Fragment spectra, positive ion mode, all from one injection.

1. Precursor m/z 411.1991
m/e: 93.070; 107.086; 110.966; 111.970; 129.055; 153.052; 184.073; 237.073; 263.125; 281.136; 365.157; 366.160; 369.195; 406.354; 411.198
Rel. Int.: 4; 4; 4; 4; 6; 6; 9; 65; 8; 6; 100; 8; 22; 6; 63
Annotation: Neutral losses: C2H6O to 365.157. Formula candidates: C19H32NaO8+, score 0.56. Top candidate: [M+Na]+ of C19H32O8. Under C19H32NaO8+: fragments: 365.157 C17H26NaO7+, 281.136 C13H22NaO5+, 263.125 C13H20NaO4+, 237.073 C10H14NaO5+, 153.052 C6H10NaO3+, 129.055 C6H9O3+, 107.086 C8H11+, 93.070 C7H9+. Retention 4.6 min.

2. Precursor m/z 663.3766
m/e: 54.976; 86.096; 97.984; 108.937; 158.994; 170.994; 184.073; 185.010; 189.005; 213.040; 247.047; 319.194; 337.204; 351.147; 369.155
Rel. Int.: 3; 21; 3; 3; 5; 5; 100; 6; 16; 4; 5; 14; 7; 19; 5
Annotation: By mass alone: 86.096 C5H12N+. Retention 6.5 min.

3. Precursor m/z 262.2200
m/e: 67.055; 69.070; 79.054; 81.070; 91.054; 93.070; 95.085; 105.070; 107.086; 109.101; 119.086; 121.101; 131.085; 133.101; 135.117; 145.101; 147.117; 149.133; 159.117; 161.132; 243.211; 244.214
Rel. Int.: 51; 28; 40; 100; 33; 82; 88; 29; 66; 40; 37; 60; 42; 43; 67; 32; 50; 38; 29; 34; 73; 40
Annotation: Formula candidates: C14H32NOS+, score 0.20. Retention 6.8 min.

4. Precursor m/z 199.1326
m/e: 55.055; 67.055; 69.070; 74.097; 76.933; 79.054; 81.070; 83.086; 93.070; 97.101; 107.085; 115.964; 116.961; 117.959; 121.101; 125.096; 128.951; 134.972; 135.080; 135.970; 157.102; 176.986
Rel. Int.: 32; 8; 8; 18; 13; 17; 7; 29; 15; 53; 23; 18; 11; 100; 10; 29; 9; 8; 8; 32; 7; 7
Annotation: The ion is C11H19O3+. Another ion of the same compound would help confirm this. Retention 6.8 min.
Annotated peaks: 55.055 = C4H7+ | 67.055 = C5H7+ | 69.070 = C5H9+ | 79.054 = C6H7+ | 81.070 = C6H9+ | 83.086 = C6H11+ | 93.070 = C7H9+ | 97.101 = C7H13+ | 107.085 = C8H11+ (loss of C3H8O3) | 121.101 = C9H13+ (loss of C2H6O3) | 125.096 = C8H13O+ (loss of C3H6O2) | 135.080 = C9H11O+ (loss of C2H8O2)

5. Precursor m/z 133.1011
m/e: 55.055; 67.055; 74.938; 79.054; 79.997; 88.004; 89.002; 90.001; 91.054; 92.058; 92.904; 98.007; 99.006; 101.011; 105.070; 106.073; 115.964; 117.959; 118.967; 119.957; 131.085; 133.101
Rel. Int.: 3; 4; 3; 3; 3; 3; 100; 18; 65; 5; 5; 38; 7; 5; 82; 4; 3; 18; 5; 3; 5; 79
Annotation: The ion is C10H13+. Retention 7.7 min.

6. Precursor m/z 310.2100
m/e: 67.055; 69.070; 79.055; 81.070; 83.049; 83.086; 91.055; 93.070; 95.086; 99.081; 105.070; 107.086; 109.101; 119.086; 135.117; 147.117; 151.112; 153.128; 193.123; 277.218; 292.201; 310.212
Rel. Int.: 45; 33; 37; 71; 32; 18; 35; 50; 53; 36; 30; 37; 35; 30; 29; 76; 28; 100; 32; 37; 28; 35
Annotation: By mass alone: 153.128 C10H17O+, 109.101 C8H13+, 107.086 C8H11+, 105.070 C8H9+, 99.081 C6H11O+, 95.086 C7H11+, 93.070 C7H9+, 91.055 C7H7+, 83.086 C6H11+, 83.049 C5H7O+, 81.070 C6H9+, 79.055 C6H7+, 69.070 C5H9+, 67.055 C5H7+. Formula candidates: C14H29N3NaO3+, score 0.11. Retention 5.5 min.

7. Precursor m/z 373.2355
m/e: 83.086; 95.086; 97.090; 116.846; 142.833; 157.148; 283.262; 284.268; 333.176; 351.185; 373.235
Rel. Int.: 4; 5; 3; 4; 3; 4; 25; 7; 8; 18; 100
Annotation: Best ion formula, uncertain: C21H34NaO4+. This scan alone may not settle the call. Retention 6.8 min.

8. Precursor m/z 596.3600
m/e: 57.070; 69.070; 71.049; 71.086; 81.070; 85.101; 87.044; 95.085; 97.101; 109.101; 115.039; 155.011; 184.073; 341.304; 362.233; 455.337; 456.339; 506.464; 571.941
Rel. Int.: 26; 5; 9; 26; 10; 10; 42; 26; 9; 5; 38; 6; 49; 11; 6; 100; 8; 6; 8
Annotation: By mass alone: 115.039 C5H7O3+, 97.101 C7H13+, 95.085 C7H11+, 87.044 C4H7O2+, 85.101 C6H13+, 81.070 C6H9+, 71.086 C5H11+, 71.049 C4H7O+, 69.070 C5H9+, 57.070 C4H9+. Formula candidates: C35H50NO7+, score 0.16. Retention 7.0 min.

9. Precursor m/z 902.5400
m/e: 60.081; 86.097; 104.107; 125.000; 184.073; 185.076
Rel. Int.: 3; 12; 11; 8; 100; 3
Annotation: By mass alone: 104.107 C5H14NO+, 86.097 C5H12N+. Retention 6.4 min.

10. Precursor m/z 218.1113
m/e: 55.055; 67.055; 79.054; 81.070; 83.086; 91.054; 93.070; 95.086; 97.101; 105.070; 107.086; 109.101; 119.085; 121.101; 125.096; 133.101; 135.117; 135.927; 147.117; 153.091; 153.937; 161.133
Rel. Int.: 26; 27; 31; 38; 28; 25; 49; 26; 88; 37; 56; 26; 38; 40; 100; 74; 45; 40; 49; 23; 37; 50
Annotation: By mass alone: 147.117 C11H15+. Retention 6.9 min.

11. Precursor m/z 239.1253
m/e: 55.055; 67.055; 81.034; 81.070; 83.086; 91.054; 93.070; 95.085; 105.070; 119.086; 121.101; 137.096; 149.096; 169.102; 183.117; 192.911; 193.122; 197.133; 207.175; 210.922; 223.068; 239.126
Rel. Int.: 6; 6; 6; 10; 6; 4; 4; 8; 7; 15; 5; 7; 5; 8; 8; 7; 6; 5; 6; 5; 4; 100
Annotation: Best ion formula, uncertain: C11H20NaO4+. The call may need more than this one scan. Retention 5.2 min.
Annotated peaks: 55.055 = C4H7+ | 67.055 = C5H7+ | 81.034 = C5H5O+ | 81.070 = C6H9+ | 83.086 = C6H11+ | 91.054 = C7H7+ | 93.070 = C7H9+ | 95.085 = C7H11+ | 105.070 = C8H9+ | 119.086 = C9H11+ | 121.101 = C9H13+ | 137.096 = C9H13O+ | 149.096 = C10H13O+ (loss of CH7NaO3) | 239.126 = C11H20NaO4+ precursor

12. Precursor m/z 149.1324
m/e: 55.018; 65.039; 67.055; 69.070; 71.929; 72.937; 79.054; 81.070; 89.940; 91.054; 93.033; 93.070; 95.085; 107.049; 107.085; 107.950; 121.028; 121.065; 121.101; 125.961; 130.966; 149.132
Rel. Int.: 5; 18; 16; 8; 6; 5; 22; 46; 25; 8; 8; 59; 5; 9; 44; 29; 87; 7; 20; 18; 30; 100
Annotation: Ion C11H17+, likely [M+H-H2O]+ of C11H18O; structure open. This scan alone may not settle the call. Retention 4.9 min.
Annotated peaks: 65.039 = C5H5+ (loss of C6H12) | 67.055 = C5H7+ (loss of C6H10) | 69.070 = C5H9+ (loss of C6H8) | 79.054 = C6H7+ (loss of C5H10) | 81.070 = C6H9+ (loss of C5H8) | 91.054 = C7H7+ (loss of C4H10) | 93.070 = C7H9+ (loss of C4H8) | 95.085 = C7H11+ (loss of C4H6) | 107.085 = C8H11+ (loss of C3H6) | 121.101 = C9H13+ (loss of C2H4) | 149.132 = C11H17+ precursor

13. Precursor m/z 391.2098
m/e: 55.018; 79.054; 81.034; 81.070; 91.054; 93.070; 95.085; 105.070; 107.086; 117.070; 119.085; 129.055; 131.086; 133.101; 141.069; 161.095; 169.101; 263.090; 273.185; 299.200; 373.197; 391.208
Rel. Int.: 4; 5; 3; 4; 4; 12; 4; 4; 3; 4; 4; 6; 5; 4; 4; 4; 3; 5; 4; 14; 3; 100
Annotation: By mass alone: 169.101 C13H13+, 141.069 C11H9+, 133.101 C10H13+, 131.086 C10H11+, 129.055 C6H9O3+, 119.085 C9H11+, 117.070 C9H9+, 107.086 C8H11+, 105.070 C8H9+, 95.085 C7H11+, 93.070 C7H9+, 91.054 C7H7+, 81.070 C6H9+, 81.034 C5H5O+, 79.054 C6H7+, 55.018 C3H3O+. Retention 4.2 min.

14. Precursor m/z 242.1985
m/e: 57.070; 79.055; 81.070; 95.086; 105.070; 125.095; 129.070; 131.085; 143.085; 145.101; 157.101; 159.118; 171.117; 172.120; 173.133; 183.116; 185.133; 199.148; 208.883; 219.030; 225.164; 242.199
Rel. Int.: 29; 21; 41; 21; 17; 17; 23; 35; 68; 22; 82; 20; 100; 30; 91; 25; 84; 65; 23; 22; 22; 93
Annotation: Not annotated. Retention 5.2 min.

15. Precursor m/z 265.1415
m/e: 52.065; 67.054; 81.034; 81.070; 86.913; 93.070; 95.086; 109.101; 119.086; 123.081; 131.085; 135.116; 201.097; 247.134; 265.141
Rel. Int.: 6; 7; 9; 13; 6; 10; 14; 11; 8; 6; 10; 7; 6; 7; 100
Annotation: Best ion formula, uncertain: C13H22NaO4+. Another ion of the same compound would help confirm this. Retention 4.8 min.
Annotated peaks: 67.054 = C5H7+ | 81.034 = C5H5O+ | 81.070 = C6H9+ | 93.070 = C7H9+ | 95.086 = C7H11+ | 109.101 = C8H13+ | 119.086 = C9H11+ | 123.081 = C8H11O+ | 131.085 = C10H11+ | 135.116 = C10H15+ | 265.141 = C13H22NaO4+ precursor

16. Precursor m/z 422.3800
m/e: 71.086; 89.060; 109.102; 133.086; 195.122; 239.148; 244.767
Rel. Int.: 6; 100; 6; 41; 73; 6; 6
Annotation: By mass alone: 133.086 C6H13O3+, 109.102 C8H13+, 89.060 C4H9O2+, 71.086 C5H11+. Retention 7.4 min.

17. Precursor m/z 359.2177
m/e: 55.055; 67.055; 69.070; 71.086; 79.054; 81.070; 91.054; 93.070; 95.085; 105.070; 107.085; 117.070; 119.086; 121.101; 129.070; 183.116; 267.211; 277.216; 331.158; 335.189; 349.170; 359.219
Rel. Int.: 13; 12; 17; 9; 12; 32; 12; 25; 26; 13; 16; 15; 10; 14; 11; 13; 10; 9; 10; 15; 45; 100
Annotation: By mass alone: 129.070 C10H9+, 121.101 C9H13+, 119.086 C9H11+, 117.070 C9H9+, 107.085 C8H11+, 105.070 C8H9+, 95.085 C7H11+, 93.070 C7H9+, 91.054 C7H7+, 81.070 C6H9+, 79.054 C6H7+, 71.086 C5H11+, 69.070 C5H9+, 67.055 C5H7+, 55.055 C4H7+. Retention 6.0 min.

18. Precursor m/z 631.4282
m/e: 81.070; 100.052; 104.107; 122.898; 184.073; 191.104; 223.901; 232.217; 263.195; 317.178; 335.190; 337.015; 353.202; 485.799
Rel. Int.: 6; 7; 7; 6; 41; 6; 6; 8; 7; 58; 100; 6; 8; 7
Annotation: By mass alone: 104.107 C5H14NO+, 81.070 C6H9+. Retention 6.4 min.

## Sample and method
Source: Mus musculus
Instrument: Q Exactive
Sex: female
Extract: methanol-water (1:1)
Method: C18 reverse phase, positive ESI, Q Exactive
Title: ABX 3D Mouse Plates 17-21
